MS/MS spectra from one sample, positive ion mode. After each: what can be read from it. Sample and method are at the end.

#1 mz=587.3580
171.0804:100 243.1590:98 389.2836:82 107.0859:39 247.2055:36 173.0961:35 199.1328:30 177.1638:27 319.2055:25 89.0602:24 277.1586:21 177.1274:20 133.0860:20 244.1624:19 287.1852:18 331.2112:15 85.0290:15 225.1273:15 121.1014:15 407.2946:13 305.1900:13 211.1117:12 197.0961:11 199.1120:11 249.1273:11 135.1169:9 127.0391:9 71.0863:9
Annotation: Mass differences fit C6H12O6 to 407.2946. Candidate ion formulas, none certain: C34H51O8+ (96% of fragment height). If right, neutral C34H50O8, [M+H]+. Under C34H51O8+: main product ions: 407.2946 C28H39O2+, 389.2836 C28H37O+, 331.2112 C17H31O6+, 319.2055 C23H27O+, 305.1900 C22H25O+, 287.1852 C15H27O5+, 277.1586 C20H21O+, 249.1273 C18H17O+, 247.2055 C17H27O+, 243.1590 C13H23O4+, 225.1273 C16H17O+, 211.1117 C15H15O+, 199.1328 C11H19O3+, 199.1120 C14H15O+, 197.0961 C14H13O+, 177.1638 C13H21+, 177.1274 C12H17O+, 173.0961 C12H13O+, 171.0804 C12H11O+, 135.1169 C10H15+, 127.0391 C6H7O3+, 121.1014 C9H13+, 107.0859 C8H11+, 85.0290 C4H5O2+, 71.0863 C5H11+. Observed at 2088 s.

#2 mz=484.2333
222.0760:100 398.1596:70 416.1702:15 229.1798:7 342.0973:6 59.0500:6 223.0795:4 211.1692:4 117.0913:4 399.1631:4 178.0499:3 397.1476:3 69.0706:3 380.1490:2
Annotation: C27H34NO7+; most likely C27H33NO7 as [M+H]+. No structure assigned. Observed at 2089 s.
Assigned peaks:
m/z 59.0500 C3H7O+
m/z 222.0760 C11H12NO4+
m/z 229.1798 C13H25O3+
m/z 342.0973 C18H16NO6+
m/z 398.1596 C22H24NO6+ (loss of C5H10O)
m/z 416.1702 C22H26NO7+ (loss of C5H8)

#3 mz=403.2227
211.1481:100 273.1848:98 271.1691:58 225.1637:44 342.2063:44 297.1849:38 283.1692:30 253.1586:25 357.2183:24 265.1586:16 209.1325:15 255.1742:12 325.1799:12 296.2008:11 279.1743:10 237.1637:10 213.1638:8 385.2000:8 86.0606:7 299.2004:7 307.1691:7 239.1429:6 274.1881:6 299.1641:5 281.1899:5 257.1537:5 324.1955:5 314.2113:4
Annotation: Ion formula probably C22H31N2O5+. Observed at 2047 s.
Assigned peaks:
m/z 86.0606 C4H8NO+
m/z 209.1325 C16H17+
m/z 211.1481 C16H19+
m/z 213.1638 C16H21+
m/z 225.1637 C17H21+
m/z 237.1637 C18H21+
m/z 239.1429 C17H19O+
m/z 253.1586 C18H21O+
m/z 255.1742 C18H23O+
m/z 257.1537 C17H21O2+
m/z 265.1586 C19H21O+
m/z 271.1691 C18H23O2+
m/z 273.1848 C18H25O2+
m/z 279.1743 C20H23O+
m/z 281.1899 C20H25O+
m/z 283.1692 C19H23O2+
m/z 296.2008 C20H26NO+
m/z 297.1849 C20H25O2+
m/z 299.1641 C19H23O3+
m/z 299.2004 C20H27O2+
m/z 307.1691 C21H23O2+ (loss of CH8N2O3)
m/z 314.2113 C20H28NO2+ (loss of C2H3NO3)
m/z 324.1955 C21H26NO2+ (loss of CH5NO3)
m/z 325.1799 C21H25O3+ (loss of CH6N2O2)
m/z 342.2063 C21H28NO3+ (loss of CH3NO2)
m/z 357.2183 C21H29N2O3+ (loss of CH2O2)

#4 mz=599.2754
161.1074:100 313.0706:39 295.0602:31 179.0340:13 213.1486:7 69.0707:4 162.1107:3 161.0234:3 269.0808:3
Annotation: By mass alone: 161.1074 C10H13N2+. Candidate ion formulas, none certain: C35H39N2O7+ (96% of fragment height). Observed at 2068 s.

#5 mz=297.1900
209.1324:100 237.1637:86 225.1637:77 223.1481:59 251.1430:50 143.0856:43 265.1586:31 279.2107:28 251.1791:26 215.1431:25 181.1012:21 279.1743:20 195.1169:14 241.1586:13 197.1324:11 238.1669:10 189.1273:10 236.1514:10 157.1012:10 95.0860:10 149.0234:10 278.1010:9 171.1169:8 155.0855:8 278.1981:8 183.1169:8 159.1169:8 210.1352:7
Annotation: By mass alone: 95.0860 C7H11+. Observed at 2070 s.

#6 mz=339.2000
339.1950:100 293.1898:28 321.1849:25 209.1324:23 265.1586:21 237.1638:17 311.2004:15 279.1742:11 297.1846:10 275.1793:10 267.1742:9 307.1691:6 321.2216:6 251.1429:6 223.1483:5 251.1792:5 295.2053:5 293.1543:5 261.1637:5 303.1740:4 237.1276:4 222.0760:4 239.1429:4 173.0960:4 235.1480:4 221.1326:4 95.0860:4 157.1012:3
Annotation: By mass alone: 95.0860 C7H11+. Observed at 2069 s.

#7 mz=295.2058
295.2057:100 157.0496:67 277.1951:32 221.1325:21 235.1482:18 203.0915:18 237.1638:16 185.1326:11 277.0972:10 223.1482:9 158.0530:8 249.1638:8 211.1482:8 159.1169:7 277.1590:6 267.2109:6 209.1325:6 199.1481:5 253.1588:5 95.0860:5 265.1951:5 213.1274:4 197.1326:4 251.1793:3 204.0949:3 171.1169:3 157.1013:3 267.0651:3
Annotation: Ion formula probably C21H27O+. Observed at 2092 s.
Assigned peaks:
m/z 95.0860 C7H11+
m/z 157.1013 C12H13+
m/z 159.1169 C12H15+
m/z 171.1169 C13H15+
m/z 185.1326 C14H17+
m/z 197.1326 C15H17+ (loss of C6H10O)
m/z 199.1481 C15H19+ (loss of C6H8O)
m/z 209.1325 C16H17+ (loss of C5H10O)
m/z 211.1482 C16H19+ (loss of C5H8O)
m/z 213.1274 C15H17O+ (loss of C6H10)
m/z 221.1325 C17H17+ (loss of C4H10O)
m/z 223.1482 C17H19+ (loss of C4H8O)
m/z 235.1482 C18H19+ (loss of C3H8O)
m/z 237.1638 C18H21+ (loss of C3H6O)
m/z 249.1638 C19H21+ (loss of C2H6O)
m/z 251.1793 C19H23+ (loss of C2H4O)
m/z 253.1588 C18H21O+ (loss of C3H6)
m/z 265.1951 C20H25+ (loss of CH2O)
m/z 267.2109 C20H27+ (loss of CO)
m/z 277.1951 C21H25+ (loss of H2O)
m/z 295.2057 precursor
Ranked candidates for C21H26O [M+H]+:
0.17 CC1CC=C2C3=C(CCC21C)C1(C)CCC(=O)C=C1C1CC31
0.07 CC1CC=C2C3=C(CCC21)C1(C)CCC(=O)C=C1C1(CC1)C3
0.76 something else

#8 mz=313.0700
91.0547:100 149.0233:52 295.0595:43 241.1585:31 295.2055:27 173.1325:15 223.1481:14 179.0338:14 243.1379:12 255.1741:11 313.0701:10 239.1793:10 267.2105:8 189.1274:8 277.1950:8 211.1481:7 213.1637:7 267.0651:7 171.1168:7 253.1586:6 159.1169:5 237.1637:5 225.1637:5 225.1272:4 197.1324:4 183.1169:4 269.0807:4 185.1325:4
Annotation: C17H13O6+; most likely C17H12O6 as [M+H]+. No structure assigned. Observed at 2104 s.
Assigned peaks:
m/z 91.0547 C7H7+
m/z 149.0233 C8H5O3+
m/z 179.0338 C9H7O4+
m/z 267.0651 C16H11O4+ (loss of CH2O2)
m/z 295.0595 C17H11O5+ (loss of H2O)
m/z 313.0701 precursor

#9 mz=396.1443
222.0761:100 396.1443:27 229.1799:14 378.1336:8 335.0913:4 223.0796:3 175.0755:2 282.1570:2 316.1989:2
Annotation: Candidate ion formulas, none certain: C14H26N3O8S+ (82% of fragment height). Observed at 2086 s.

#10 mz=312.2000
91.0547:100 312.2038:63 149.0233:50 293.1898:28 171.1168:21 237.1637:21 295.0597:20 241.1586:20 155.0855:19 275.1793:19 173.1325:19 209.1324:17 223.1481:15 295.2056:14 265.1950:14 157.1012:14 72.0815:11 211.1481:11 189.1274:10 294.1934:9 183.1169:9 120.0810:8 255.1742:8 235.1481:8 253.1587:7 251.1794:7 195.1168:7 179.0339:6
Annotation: By mass alone: 120.0810 C8H10N+, 91.0547 C7H7+, 72.0815 C4H10N+. Often a marker: 91.0547 (benzyl or tropylium); isomers are possible. Observed at 2088 s.

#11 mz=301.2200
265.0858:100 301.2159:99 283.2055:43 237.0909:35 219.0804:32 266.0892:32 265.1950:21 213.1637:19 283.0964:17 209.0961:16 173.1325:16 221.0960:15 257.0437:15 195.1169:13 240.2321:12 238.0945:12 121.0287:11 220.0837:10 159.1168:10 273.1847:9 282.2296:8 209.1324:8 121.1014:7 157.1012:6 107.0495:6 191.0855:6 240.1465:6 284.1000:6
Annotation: Unknown. Observed at 2105 s.

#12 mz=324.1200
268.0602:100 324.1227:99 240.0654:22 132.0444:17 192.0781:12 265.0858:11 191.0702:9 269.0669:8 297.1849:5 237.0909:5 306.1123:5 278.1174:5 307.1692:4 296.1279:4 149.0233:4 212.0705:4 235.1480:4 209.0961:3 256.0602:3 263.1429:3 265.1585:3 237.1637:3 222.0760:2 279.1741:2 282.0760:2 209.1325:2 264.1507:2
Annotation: Probably not a sample metabolite as such: calcium adduct ion, CaC11H23N3O4Na+. Observed at 2084 s.

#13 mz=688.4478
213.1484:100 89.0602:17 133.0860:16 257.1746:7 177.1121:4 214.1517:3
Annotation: Candidate ion formulas, none certain: C32H66NO14+ (94% of fragment height). If right, neutral C32H62O14, [M+NH4]+. Under C32H66NO14+: fragments: 257.1746 C14H25O4+, 213.1484 C12H21O3+, 133.0860 C6H13O3+, 89.0602 C4H9O2+. Observed at 2057 s.

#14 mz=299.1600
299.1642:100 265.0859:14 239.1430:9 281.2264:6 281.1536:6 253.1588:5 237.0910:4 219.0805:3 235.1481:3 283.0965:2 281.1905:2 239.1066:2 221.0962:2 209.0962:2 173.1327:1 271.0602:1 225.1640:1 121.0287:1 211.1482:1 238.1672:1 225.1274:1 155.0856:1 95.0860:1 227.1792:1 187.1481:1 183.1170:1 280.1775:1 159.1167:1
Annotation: By mass alone: 173.1327 C13H17+, 159.1167 C12H15+, 95.0860 C7H11+. Observed at 2100 s.

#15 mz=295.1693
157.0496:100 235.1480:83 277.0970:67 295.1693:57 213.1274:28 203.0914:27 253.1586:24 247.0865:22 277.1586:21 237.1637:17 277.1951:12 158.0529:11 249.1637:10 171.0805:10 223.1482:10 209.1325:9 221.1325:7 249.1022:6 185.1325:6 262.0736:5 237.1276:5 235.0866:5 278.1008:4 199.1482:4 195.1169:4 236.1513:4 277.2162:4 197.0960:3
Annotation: The ion is C20H23O2+. Observed at 2054 s.

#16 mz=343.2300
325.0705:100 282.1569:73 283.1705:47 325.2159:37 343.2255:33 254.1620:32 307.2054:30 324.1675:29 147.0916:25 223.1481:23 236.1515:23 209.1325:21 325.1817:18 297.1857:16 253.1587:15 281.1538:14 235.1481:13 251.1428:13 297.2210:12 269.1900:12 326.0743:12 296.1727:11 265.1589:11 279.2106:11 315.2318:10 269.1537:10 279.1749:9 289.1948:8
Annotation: Unassigned. Observed at 2043 s.

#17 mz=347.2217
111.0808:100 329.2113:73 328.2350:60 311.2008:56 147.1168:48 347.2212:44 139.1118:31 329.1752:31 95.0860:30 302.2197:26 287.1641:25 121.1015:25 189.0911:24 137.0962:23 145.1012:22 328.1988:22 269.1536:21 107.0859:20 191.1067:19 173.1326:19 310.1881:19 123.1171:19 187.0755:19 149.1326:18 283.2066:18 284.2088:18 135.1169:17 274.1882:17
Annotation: C21H31O4+; most likely C21H30O4 as [M+H]+. No structure assigned. Observed at 2099 s.
Assigned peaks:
m/z 95.0860 C7H11+
m/z 107.0859 C8H11+
m/z 111.0808 C7H11O+
m/z 121.1015 C9H13+
m/z 123.1171 C9H15+
m/z 135.1169 C10H15+
m/z 137.0962 C9H13O+
m/z 139.1118 C9H15O+
m/z 145.1012 C11H13+
m/z 147.1168 C11H15+
m/z 149.1326 C11H17+
m/z 173.1326 C13H17+
m/z 187.0755 C12H11O2+
m/z 189.0911 C12H13O2+
m/z 191.1067 C12H15O2+
m/z 269.1536 C18H21O2+ (loss of C3H10O2)
m/z 283.2066 C20H27O+ (loss of CH2O2 + H2O)
m/z 287.1641 C18H23O3+ (loss of C3H8O)
m/z 311.2008 C21H27O2+ (loss of 2 H2O)
m/z 329.2113 C21H29O3+ (loss of H2O)
m/z 347.2212 precursor
Ranked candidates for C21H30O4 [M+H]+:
0.04 CC1C=C(C=O)CC2C1(C)CCC(C)C2(C)CCC1=CC(=O)OC1O
0.04 CC1=C(C=O)CCC2C1(C)CCC(C)C2(C)CCC1=CC(=O)OC1O
0.04 CC(C)C1CC2OC23C2(C)CCC4=C(COC4=O)C2COC3(C)C1C
0.88 something else

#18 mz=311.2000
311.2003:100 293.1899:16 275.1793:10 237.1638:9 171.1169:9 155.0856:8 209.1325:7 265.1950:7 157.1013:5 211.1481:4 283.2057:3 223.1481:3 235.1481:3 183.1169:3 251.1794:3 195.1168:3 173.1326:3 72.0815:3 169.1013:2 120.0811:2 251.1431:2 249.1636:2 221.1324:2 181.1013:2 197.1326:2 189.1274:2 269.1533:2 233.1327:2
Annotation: Mass differences fit H2O to 293.1899, CO to 283.2057, 2 H2O to 275.1793, CH2O2 to 265.1950. By mass alone: 173.1326 C13H17+, 171.1169 C13H15+, 169.1013 C13H13+, 157.1013 C12H13+, 155.0856 C12H11+, 120.0811 C8H10N+, 72.0815 C4H10N+. Observed at 2085 s.

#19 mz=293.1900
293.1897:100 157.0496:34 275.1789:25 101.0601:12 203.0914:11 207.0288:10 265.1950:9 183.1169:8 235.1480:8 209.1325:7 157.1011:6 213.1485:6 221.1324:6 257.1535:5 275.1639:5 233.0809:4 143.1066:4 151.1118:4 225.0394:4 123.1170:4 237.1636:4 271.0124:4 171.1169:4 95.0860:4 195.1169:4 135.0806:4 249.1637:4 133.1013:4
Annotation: Ion formula probably C21H25O+. This spectrum alone may not be enough to confirm it. Observed at 2080 s.
Assigned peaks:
m/z 95.0860 C7H11+
m/z 123.1170 C9H15+
m/z 133.1013 C10H13+
m/z 135.0806 C9H11O+
m/z 151.1118 C10H15O+
m/z 157.1011 C12H13+
m/z 171.1169 C13H15+
m/z 183.1169 C14H15+
m/z 195.1169 C15H15+ (loss of C6H10O)
m/z 209.1325 C16H17+ (loss of C5H8O)
m/z 221.1324 C17H17+ (loss of C4H8O)
m/z 235.1480 C18H19+ (loss of C3H6O)
m/z 237.1636 C18H21+ (loss of C3H4O)
m/z 249.1637 C19H21+ (loss of C2H4O)
m/z 265.1950 C20H25+ (loss of CO)
m/z 275.1789 C21H23+ (loss of H2O)
m/z 293.1897 precursor

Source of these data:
Source: Aspergillus nidulans
Instrument: Q Exactive
Preparation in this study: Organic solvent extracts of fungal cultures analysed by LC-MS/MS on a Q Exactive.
Sample: genotype: wild type; extract: organic solvent extract; strain: FGSC A4
Project: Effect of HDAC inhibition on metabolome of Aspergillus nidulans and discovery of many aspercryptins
